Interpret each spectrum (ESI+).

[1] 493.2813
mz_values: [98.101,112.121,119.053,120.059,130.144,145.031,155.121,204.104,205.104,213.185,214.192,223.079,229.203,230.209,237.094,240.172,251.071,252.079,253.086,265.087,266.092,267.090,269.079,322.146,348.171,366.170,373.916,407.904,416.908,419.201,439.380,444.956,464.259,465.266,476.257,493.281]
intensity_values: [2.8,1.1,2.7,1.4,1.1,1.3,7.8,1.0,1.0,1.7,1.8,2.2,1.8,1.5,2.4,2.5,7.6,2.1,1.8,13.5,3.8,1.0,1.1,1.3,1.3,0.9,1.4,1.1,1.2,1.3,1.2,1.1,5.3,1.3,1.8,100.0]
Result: [M+H]+ of C28H36N4O4; a weak lead is O=C1C2c3cc(ccc3OC2c2ccc(O)cc2)C2CC(O)=NCCCN1CCCCNCCCN2 or something close to it. A better scan would help confirm this. Estimated probability 0.51. Observed at 2.4 min.
Ranked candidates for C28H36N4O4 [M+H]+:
- O=C1C2c3cc(ccc3OC2c2ccc(O)cc2)C2CC(O)=NCCCN1CCCCNCCCN2 (0.34)
- O=C1CC2NCCCNCCCCN(CCCN1)C(=O)C1c3c(cccc32)OC1c1ccc(O)cc1 (0.10)
- O=C1CC2NCCCNCCCCN(CCCN1)C(=O)C=Cc1ccc(O)c(c1)Oc1ccc2cc1 (0.05)
- something else (0.51)
Peak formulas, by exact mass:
- 204.104 C12H14NO2+
- 213.185 C13H25O2+
- 214.192 C11H24N3O+
- 229.203 C11H25N4O+
- 251.071 C16H11O3+
- 253.086 C16H13O3+
- 265.087 C17H13O3+
- 322.146 C20H20NO3+
- 348.171 C21H22N3O2+
- 366.170 C22H24NO4+
- 476.257 C28H34N3O4+
- 493.281 C28H37N4O4+ precursor

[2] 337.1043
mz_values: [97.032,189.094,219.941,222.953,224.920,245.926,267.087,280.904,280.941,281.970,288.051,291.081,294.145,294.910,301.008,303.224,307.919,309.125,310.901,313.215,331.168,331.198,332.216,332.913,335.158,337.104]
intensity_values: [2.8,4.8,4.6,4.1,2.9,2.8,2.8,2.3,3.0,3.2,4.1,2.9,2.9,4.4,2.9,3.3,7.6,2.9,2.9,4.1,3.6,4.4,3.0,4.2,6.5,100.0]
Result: Ion formula C18H18NaO5+; adduct and structure open. Another ion of the same compound would help confirm this. Observed at 1.3 min.

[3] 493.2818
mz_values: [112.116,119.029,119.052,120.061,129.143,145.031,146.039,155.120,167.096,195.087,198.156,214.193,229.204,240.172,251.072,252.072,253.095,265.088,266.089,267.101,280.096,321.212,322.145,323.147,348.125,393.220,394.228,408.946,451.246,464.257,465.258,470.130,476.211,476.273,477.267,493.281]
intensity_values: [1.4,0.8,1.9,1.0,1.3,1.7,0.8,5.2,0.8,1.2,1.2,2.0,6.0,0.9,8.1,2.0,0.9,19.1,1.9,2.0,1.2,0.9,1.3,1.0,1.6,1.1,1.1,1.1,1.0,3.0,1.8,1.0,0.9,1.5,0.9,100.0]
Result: Ion C28H37N4O4+, likely [M+H]+ of C28H36N4O4; structure open. Estimated probability 0.86. Observed at 2.4 min.
Ranked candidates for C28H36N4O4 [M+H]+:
- O=C1C2c3cc(ccc3OC2c2ccc(O)cc2)C2CC(O)=NCCCN1CCCCNCCCN2 (0.27)
- O=C1CC2NCCCNCCCCN(CCCN1)C(=O)C=Cc1ccc(O)c(c1)Oc1ccc2cc1 (0.15)
- O=C1CC2NCCCNCCCCN(CCCN1)C(=O)C1c3c(cccc32)OC1c1ccc(O)cc1 (0.14)
- something else (0.44)
Peak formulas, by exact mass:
- 195.087 C8H11N4O2+
- 251.072 C16H11O3+
- 253.095 C10H13N4O4+
- 265.088 C17H13O3+
- 267.101 C17H15O3+
- 322.145 C20H20NO3+
- 348.125 C21H18NO4+
- 394.228 C27H28N3+
- 464.257 C27H34N3O4+
- 493.281 C28H37N4O4+ precursor

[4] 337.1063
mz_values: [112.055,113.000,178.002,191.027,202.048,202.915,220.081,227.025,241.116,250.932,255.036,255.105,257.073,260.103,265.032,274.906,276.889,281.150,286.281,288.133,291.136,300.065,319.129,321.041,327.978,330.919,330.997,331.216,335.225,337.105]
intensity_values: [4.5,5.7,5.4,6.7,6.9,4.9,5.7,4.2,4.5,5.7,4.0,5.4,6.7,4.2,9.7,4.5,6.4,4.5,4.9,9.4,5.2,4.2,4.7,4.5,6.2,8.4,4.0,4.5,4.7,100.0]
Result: Tentative composition C18H18NaO5+. Another ion of the same compound would help confirm this. Observed at 0.6 min.

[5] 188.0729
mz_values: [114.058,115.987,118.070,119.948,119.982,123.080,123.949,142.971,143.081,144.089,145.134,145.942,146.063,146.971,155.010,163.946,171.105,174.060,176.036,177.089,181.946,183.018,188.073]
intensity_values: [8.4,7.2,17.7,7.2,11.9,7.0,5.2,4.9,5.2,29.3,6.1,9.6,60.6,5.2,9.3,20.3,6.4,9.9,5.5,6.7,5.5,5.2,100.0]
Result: Tentative composition C8H14NO2S+. A better scan would help confirm this. Observed at 0.9 min.

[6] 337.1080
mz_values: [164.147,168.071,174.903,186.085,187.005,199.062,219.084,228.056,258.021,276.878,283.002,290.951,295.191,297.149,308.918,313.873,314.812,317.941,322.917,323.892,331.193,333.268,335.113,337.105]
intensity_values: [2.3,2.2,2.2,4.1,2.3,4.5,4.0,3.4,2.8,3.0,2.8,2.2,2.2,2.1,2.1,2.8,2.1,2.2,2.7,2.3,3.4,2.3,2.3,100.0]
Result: Tentative composition C18H18NaO5+. Another ion of the same compound would help confirm this. Observed at 1.3 min.

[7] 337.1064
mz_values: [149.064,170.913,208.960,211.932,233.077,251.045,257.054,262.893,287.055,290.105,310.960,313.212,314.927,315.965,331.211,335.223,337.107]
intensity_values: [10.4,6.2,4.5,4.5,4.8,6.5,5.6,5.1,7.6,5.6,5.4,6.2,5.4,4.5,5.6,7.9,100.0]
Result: Tentative composition C18H18NaO5+. Another ion of the same compound would help confirm this. Observed at 1.6 min.

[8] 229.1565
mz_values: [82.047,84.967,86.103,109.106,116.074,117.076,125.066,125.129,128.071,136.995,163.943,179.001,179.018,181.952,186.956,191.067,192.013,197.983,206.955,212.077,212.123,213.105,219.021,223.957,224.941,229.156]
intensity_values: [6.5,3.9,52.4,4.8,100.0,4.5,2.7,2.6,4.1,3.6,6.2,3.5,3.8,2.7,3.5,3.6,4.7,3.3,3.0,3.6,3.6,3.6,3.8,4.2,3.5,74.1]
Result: Ion formula C11H21N2O3+; adduct and structure open. A better scan would help confirm this. Some main peaks are unassigned, so the spectrum may be mixed. Observed at 1.1 min.

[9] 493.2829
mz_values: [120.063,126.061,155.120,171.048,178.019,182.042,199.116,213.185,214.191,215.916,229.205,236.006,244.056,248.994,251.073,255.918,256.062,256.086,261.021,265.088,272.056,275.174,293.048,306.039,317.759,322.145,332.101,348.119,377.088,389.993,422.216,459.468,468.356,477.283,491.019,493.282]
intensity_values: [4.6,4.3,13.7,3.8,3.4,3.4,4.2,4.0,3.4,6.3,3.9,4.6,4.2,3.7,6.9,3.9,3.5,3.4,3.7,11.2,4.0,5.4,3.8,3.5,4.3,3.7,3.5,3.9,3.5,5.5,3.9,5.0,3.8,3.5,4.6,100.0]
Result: Tentative composition C28H37N4O4+. A better scan would help confirm this. Observed at 2.4 min.

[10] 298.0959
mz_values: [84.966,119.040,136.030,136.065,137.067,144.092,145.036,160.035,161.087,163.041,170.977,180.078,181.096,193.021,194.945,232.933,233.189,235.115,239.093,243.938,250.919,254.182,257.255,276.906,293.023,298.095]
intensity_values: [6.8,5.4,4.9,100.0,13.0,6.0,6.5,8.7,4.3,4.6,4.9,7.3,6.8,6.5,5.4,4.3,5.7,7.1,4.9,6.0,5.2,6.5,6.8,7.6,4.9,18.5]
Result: [M+H]+ of C11H15N5O3S; a weak lead is 5'-methylthioadenosine, CSCC1OC(n2cnc3c(N)ncnc32)C(O)C1O or something close to it. Class: 5'-deoxyribonucleosides. Estimated probability 0.56. Observed at 1.0 min.
Ranked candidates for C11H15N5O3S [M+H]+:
- 5'-methylthioadenosine, CSCC1OC(n2cnc3c(N)ncnc32)C(O)C1O (0.36)
- CSC1C(O)C(CO)OC1n1cnc2c(N)ncnc21 (0.05)
- CC1(n2cnc3c(N)ncnc32)OC(CO)C(O)C1S (0.04)
- something else (0.55)

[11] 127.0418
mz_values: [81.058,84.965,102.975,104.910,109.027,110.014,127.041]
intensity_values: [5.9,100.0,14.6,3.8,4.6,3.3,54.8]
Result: Likely inorganic or metal-containing ion. Estimated probability 0.80. Observed at 1.4 min.

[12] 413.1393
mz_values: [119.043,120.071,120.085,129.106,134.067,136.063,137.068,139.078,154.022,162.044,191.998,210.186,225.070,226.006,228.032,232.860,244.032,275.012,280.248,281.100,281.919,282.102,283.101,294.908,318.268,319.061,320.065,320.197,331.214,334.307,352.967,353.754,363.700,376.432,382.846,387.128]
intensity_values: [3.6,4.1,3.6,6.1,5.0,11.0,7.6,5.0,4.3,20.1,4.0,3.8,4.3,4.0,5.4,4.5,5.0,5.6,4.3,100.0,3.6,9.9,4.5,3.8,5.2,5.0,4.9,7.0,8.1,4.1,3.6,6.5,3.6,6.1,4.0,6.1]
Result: [M+H]+ of C15H20N6O8; best candidate, uncertain: N6-Threonylcarbamoyladenosine, CC(O)C(NC(=O)Nc1ncnc2c1ncn2C1OC(CO)C(O)C1O)C(=O)O. Estimated probability 0.51. Observed at 1.8 min.
Ranked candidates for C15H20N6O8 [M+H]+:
- N6-Threonylcarbamoyladenosine, CC(O)C(NC(=O)Nc1ncnc2c1ncn2C1OC(CO)C(O)C1O)C(=O)O (0.51)
- CC(O)C(NC(=O)Nc1ncnc2c1ncn2C1(CO)OCC(O)C1O)C(=O)O (0.06)
- CC(O)C(NC(=O)Nc1ncnc2c1ncn2C1(O)COC(CO)C1O)C(=O)O (0.04)
- something else (0.39)
Peak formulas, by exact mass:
- 136.063 C5H6N5+
- 244.032 C6H6N5O6+
- 281.100 C10H13N6O4+
- 319.061 C8H11N6O8+
- 387.128 C13H19N6O8+

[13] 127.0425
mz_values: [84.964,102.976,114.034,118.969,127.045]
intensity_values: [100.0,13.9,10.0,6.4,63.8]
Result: Likely inorganic or metal-containing ion. A better scan would help confirm this. Estimated probability 0.61. Observed at 0.6 min.

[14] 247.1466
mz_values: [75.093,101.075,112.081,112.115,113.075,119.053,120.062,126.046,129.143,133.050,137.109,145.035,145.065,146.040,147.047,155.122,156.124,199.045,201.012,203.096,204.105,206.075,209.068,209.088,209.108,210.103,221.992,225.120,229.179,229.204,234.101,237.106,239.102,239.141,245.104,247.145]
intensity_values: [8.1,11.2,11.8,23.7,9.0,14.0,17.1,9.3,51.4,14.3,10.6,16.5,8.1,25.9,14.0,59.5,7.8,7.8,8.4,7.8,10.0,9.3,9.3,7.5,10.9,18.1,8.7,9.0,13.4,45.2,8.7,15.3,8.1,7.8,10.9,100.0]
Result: Unknown. Observed at 2.4 min.

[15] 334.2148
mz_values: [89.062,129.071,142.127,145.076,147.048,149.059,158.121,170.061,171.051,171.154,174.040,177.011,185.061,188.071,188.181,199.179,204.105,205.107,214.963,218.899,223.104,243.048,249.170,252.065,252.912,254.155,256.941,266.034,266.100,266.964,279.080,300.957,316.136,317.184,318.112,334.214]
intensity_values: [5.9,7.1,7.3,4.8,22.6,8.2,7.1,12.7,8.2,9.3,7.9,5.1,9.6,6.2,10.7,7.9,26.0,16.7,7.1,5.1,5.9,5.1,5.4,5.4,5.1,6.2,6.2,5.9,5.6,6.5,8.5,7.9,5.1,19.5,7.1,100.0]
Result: Tentative composition C18H28N3O3+. A better scan would help confirm this. Observed at 2.1 min.

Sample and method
Sample origin: Homo sapiens
Mass spectrometer: impact
Clinical group: healthy
Time: day 18
Material: feces
Method: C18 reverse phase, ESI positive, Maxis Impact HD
Extract: ethanol-water (9:1)
Data set: Malawi Legume Study
MassIVE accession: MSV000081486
